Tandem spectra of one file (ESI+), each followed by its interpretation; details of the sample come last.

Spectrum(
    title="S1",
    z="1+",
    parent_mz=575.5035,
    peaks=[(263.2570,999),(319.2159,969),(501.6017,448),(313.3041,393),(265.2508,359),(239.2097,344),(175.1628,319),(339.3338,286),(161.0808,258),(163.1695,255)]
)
Tentative composition C37H67O4+. Some main peaks are unassigned, so the spectrum may be mixed. RT 489 s.

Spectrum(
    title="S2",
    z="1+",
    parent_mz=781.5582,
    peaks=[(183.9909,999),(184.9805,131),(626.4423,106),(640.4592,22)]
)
Tentative composition C44H79NO8P+. What was isolated is the M+1 isotope of that ion. RT 590 s.

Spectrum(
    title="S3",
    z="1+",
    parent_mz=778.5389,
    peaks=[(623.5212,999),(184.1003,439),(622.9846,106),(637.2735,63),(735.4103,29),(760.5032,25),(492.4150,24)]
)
Tentative composition C44H77NO8P+. RT 544 s.

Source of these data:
Source: Mus musculus
Acquired on: LTQ-FT Thermo Scientific
Run details: method: phospholipid positive mode LC-MS, FT-ICR; treatment: fasted, normal chow diet; material: hepatocyte lipid droplets; genotype: wild type
Dataset: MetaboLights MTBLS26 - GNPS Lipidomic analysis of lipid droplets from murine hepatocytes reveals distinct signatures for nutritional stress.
Tags: murine
